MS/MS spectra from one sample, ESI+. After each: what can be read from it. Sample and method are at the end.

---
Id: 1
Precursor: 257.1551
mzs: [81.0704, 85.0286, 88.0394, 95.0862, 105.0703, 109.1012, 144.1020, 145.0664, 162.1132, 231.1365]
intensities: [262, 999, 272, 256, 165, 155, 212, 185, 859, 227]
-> Tentative composition C17H21O2+. A better scan would help confirm this. Eluted at 201 s.

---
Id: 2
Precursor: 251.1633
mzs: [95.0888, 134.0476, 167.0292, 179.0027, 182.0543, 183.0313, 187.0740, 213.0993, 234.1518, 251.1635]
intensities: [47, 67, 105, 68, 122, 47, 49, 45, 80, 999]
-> No annotation. Eluted at 205 s.

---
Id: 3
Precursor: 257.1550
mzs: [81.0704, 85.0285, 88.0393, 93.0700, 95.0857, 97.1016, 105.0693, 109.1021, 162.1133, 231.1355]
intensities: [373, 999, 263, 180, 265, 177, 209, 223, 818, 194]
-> Tentative composition C17H21O2+. A better scan would help confirm this. Eluted at 202 s.

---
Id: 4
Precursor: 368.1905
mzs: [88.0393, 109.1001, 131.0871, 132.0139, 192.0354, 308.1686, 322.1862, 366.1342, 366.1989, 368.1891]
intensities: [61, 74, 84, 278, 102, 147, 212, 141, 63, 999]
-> Neutral losses: CH2O2 to 322.1862, C2H4O2 to 308.1686. Tentative composition C19H30NO4S+. A better scan would help confirm this. Eluted at 220 s.

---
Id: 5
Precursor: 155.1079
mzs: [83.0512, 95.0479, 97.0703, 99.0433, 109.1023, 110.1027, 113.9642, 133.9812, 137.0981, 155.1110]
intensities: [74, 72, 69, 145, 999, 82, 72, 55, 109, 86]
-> Neutral losses: H2O to 137.0981, CH2O2 to 109.1023. Composition C9H15O2+; not identified further. A better scan would help confirm this. Eluted at 226 s.

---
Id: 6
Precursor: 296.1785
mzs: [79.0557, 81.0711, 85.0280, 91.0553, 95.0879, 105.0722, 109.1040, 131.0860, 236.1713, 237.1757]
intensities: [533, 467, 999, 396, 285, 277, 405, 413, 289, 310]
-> By mass alone: 131.0860 C10H11+, 91.0553 C7H7+, 85.0280 C4H5O2+, 81.0711 C6H9+. Often a marker: 91.0553 (benzyl or tropylium); isomers are possible. Eluted at 230 s.

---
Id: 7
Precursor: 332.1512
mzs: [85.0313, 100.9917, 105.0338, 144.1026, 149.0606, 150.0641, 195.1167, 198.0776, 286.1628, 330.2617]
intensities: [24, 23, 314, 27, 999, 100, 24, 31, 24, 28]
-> Composition C18H22NO5+; not identified further. A better scan would help confirm this. Eluted at 223 s.

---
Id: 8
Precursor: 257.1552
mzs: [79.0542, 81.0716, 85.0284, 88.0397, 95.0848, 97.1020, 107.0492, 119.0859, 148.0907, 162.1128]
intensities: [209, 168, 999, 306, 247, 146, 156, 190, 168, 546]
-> Tentative composition C17H21O2+. A better scan would help confirm this. Eluted at 203 s.

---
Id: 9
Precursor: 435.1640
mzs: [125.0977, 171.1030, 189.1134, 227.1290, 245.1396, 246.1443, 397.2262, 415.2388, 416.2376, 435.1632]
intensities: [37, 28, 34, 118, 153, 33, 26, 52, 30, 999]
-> Tentative composition C20H28NaO9+. Another ion of the same compound would help confirm this. Eluted at 215 s.

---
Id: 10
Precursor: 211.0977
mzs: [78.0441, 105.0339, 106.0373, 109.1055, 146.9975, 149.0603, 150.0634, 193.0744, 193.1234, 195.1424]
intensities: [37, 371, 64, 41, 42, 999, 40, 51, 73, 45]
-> Likely 2-(2-Hydroxyethoxy)ethyl benzoate, O=C(OCCOCCO)c1ccccc1 (C11H14O4, [M+H]+). Likely class: Benzene and substituted derivatives. A better scan would help confirm this. Eluted at 225 s.
Possible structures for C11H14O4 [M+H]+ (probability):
- 2-(2-Hydroxyethoxy)ethyl benzoate, O=C(OCCOCCO)c1ccccc1: 0.71
- other: 0.29

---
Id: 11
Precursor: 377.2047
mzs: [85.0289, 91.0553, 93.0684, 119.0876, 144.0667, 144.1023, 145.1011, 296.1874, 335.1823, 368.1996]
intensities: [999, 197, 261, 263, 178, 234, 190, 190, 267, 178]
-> By mass alone: 145.1011 C11H13+, 144.0667 C6H10NO3+, 91.0553 C7H7+, 85.0289 C4H5O2+. Often a marker: 91.0553 (benzyl or tropylium); isomers are possible. Eluted at 225 s.

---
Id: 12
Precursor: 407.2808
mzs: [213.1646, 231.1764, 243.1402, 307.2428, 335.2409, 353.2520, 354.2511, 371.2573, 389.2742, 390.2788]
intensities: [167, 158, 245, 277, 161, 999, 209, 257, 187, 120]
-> Composition C24H39O5+; not identified further. A better scan would help confirm this. Eluted at 219 s.

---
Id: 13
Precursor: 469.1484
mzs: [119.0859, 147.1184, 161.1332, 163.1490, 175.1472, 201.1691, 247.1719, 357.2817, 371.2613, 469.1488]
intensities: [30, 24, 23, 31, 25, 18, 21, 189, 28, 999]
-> Tentative composition C23H26NaO9+. Another ion of the same compound would help confirm this. Eluted at 232 s.

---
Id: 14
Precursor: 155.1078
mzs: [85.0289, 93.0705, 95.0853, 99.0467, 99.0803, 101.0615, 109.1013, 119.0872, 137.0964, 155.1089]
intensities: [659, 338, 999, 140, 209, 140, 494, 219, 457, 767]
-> Neutral losses: H2O to 137.0964, 2 H2O to 119.0872, CH2O2 to 109.1013, C2H4O2 to 95.0853. C9H15O2+; most likely C9H14O2 as [M+H]+. No structure assigned. Eluted at 201 s.
Possible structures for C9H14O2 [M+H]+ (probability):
- 5-pent-1-enyloxolan-2-one, CCCC=CC1CCC(=O)O1: 0.14
- 5-(3-methylbut-1-enyl)oxolan-2-one, CC(C)C=CC1CCC(=O)O1: 0.04
- other: 0.82

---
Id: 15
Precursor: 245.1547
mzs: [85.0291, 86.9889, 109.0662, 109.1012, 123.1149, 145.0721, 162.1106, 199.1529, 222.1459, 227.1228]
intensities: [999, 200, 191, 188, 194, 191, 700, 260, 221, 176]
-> Tentative composition C16H21O2+. Much of the strong signal is not assigned to this ion. Eluted at 202 s.

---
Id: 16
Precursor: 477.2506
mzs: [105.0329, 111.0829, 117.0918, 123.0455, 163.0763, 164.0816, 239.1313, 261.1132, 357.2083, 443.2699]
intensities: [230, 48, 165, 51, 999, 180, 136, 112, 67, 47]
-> C26H37O8+; most likely C13H18O4 as [2M+H]+. No structure assigned. Likely class: Benzene and substituted derivatives. Another ion of the same compound would help confirm this. Eluted at 215 s.

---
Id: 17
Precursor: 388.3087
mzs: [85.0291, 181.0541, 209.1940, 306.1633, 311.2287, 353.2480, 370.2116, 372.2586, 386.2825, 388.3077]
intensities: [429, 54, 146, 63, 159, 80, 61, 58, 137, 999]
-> Tentative composition C21H42NO5+. A better scan would help confirm this. Eluted at 222 s.

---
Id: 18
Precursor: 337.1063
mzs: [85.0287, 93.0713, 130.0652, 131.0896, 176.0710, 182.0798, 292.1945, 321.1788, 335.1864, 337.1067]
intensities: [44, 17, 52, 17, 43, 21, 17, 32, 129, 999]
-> Composition C18H18NaO5+; not identified further. Another ion of the same compound would help confirm this. Eluted at 203 s.

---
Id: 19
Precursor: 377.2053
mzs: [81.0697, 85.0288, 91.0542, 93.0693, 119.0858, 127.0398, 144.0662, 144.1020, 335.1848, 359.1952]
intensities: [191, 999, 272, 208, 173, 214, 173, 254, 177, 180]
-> Neutral losses: H2O to 359.1952. By mass alone: 127.0398 C6H7O3+, 119.0858 C9H11+, 91.0542 C7H7+, 85.0288 C4H5O2+, 81.0697 C6H9+. Often a marker: 91.0542 (benzyl or tropylium); isomers are possible. Tentative formulas, best first: C15H29N4O7+, score 0.29. Eluted at 226 s.

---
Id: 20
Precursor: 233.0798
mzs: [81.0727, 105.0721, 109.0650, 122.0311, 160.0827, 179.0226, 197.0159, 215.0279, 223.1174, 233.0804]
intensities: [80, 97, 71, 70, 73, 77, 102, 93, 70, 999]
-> Tentative composition C11H14NaO4+. A better scan would help confirm this. Eluted at 216 s.

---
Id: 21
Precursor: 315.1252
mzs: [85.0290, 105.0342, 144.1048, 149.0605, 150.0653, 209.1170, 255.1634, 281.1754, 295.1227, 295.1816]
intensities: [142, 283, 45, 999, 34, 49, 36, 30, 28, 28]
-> Likely Diethylene glycol dibenzoate, O=C(OCCOCCOC(=O)c1ccccc1)c1ccccc1 (C18H18O5, [M+H]+). Eluted at 203 s.
Possible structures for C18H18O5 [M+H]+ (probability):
- Diethylene glycol dibenzoate, O=C(OCCOCCOC(=O)c1ccccc1)c1ccccc1: 0.82
- other: 0.18

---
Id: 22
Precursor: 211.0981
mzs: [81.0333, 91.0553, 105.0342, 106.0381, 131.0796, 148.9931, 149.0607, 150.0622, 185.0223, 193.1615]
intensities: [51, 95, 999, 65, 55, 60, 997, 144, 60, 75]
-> Likely 2-(2-Hydroxyethoxy)ethyl benzoate, O=C(OCCOCCO)c1ccccc1 (C11H14O4, [M+H]+). Likely class: Benzene and substituted derivatives. Eluted at 224 s.
Possible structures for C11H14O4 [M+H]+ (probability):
- 2-(2-Hydroxyethoxy)ethyl benzoate, O=C(OCCOCCO)c1ccccc1: 0.74
- other: 0.26

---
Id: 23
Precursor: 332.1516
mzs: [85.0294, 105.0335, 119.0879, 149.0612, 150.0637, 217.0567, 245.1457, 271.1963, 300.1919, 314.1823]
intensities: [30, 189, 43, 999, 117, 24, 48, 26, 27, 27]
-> Composition C18H22NO5+; not identified further. A better scan would help confirm this. Eluted at 223 s.

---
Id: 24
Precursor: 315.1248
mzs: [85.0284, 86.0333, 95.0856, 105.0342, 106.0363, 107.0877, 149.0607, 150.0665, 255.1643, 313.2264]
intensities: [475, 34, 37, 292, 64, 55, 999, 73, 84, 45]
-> [M+H]+ of C18H18O5; best candidate, uncertain: Diethylene glycol dibenzoate, O=C(OCCOCCOC(=O)c1ccccc1)c1ccccc1. Eluted at 204 s.
Possible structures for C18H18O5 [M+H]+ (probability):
- Diethylene glycol dibenzoate, O=C(OCCOCCOC(=O)c1ccccc1)c1ccccc1: 0.52
- other: 0.48

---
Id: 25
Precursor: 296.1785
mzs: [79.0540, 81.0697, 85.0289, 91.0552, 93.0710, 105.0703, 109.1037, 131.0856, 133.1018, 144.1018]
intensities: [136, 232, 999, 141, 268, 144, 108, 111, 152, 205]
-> By mass alone: 133.1018 C10H13+, 105.0703 C8H9+, 93.0710 C7H9+, 85.0289 C4H5O2+, 81.0697 C6H9+. Eluted at 228 s.

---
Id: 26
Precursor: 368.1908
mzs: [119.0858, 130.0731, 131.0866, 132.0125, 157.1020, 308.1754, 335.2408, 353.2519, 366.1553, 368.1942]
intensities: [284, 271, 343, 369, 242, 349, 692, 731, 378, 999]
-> By mass alone: 157.1020 C12H13+, 131.0866 C10H11+, 119.0858 C9H11+. Eluted at 217 s.

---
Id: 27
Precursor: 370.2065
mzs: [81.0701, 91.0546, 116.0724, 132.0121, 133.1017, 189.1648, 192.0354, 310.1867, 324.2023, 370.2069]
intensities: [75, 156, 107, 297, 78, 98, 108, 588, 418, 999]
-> Tentative composition C19H32NO4S+. Eluted at 230 s.

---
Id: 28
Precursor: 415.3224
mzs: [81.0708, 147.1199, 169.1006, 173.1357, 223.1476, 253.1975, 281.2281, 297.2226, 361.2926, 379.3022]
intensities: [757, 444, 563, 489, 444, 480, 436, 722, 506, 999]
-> Neutral losses: 2 H2O to 379.3022. Composition C27H43O3+; not identified further. Eluted at 225 s.

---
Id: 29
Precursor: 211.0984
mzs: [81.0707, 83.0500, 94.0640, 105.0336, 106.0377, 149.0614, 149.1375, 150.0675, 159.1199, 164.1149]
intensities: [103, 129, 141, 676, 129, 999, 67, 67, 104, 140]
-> Tentative composition C11H15O4+. A better scan would help confirm this. Eluted at 209 s.
Possible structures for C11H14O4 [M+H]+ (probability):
- 2-(2-Hydroxyethoxy)ethyl benzoate, O=C(OCCOCCO)c1ccccc1: 0.31
- other: 0.69

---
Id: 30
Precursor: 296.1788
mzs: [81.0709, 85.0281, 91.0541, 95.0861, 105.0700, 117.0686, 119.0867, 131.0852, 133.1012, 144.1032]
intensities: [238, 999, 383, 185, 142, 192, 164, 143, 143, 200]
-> By mass alone: 119.0867 C9H11+, 95.0861 C7H11+, 91.0541 C7H7+, 85.0281 C4H5O2+, 81.0709 C6H9+. Often a marker: 91.0541 (benzyl or tropylium); isomers are possible. Tentative formulas, best first: C18H22N3O+, score 0.10. Eluted at 228 s.

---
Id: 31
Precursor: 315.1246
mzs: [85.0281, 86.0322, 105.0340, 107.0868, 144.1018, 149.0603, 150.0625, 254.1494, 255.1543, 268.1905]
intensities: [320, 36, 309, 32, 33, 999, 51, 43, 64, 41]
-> Tentatively Diethylene glycol dibenzoate, O=C(OCCOCCOC(=O)c1ccccc1)c1ccccc1 or a related isomer (C18H18O5, [M+H]+). A better scan would help confirm this. Eluted at 205 s.
Possible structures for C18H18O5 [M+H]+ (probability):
- Diethylene glycol dibenzoate, O=C(OCCOCCOC(=O)c1ccccc1)c1ccccc1: 0.46
- other: 0.54

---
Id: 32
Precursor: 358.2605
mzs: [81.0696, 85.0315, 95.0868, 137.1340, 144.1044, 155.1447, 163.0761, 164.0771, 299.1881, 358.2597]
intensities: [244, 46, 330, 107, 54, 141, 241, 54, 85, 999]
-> Neutral losses: C3H9N to 299.1881. Tentative composition C19H36NO5+. A better scan would help confirm this. Eluted at 206 s.

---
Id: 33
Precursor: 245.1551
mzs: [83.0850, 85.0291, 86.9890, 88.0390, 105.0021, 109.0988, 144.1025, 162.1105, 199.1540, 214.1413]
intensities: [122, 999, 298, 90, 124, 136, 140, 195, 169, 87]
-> Tentative composition C16H21O2+. Eluted at 201 s.

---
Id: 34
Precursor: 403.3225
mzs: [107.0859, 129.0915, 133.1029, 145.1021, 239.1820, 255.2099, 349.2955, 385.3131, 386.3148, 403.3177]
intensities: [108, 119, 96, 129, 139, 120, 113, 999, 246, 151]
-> Neutral losses: H2O to 385.3131. Composition C26H43O3+; not identified further. A better scan would help confirm this. Eluted at 229 s.

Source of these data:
Organism or sample type: Homo sapiens
MS platform: maXis
Preparation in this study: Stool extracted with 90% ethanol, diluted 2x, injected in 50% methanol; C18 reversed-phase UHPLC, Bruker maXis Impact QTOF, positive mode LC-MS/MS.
Run details: cesarean delivery: No; material: stool; treatment: antibiotic use: Never; clinical group: rotavirus vaccine non-responder; extract: 90% ethanol
Title: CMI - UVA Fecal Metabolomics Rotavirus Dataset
